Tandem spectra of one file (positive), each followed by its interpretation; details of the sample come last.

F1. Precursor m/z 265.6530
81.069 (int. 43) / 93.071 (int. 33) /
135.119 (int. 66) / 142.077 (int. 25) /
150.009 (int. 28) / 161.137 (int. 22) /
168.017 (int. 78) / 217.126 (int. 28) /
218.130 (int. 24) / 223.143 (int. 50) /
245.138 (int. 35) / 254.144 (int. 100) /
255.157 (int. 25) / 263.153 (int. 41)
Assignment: No formula scored well. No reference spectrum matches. It comes off at 4.7 min.

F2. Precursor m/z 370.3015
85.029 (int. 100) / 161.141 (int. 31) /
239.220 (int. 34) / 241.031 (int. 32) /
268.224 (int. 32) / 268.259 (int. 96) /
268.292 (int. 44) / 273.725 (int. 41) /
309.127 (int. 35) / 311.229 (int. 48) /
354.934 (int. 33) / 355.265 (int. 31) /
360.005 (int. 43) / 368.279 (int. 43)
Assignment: By mass alone: 161.141 C6H17N4O+, 85.029 C4H5O2+. No formula scored well. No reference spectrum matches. It comes off at 5.3 min.

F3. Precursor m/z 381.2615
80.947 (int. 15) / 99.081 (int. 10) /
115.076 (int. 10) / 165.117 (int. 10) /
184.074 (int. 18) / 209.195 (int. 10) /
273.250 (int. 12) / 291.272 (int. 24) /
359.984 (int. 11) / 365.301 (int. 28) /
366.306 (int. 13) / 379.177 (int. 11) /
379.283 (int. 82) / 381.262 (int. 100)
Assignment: By mass alone: 115.076 C6H11O2+, 99.081 C6H11O+. No formula scored well. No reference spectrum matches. It comes off at 7.3 min.

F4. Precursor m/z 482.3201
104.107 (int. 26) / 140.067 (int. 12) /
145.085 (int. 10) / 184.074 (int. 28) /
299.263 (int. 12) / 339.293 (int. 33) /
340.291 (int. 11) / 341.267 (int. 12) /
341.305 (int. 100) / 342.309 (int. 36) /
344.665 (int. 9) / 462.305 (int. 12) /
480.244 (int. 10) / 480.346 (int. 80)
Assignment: By mass alone: 104.107 C5H14NO+. Possible markers: 104.107 (choline). No formula scored well. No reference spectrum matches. It comes off at 6.5 min.

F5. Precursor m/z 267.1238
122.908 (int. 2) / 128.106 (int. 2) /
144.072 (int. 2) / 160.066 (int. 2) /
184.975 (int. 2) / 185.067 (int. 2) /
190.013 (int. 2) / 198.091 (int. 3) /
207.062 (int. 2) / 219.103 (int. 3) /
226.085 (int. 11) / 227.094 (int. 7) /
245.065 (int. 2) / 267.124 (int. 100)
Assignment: Tentatively Nevirapine, Cc1ccnc2c1N=C(O)c1cccnc1N2C1CC1 (C15H14N4O, [M+H]+). It comes off at 3.0 min.

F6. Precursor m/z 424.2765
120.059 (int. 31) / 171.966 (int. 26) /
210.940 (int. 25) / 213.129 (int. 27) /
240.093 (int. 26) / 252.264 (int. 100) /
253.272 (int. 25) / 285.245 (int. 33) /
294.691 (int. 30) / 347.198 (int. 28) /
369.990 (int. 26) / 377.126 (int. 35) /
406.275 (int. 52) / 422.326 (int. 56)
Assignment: No formula scored well. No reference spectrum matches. It comes off at 5.8 min.

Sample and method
Source: Homo sapiens
Acquired on: impact
This injection: method: C18 reverse phase, ESI positive, Maxis Impact HD; extract: ethanol-water (9:1); time: day 0; clinical group: healthy; material: feces
Title: Malawi Legume Study
Keywords: Stool, metabolomics
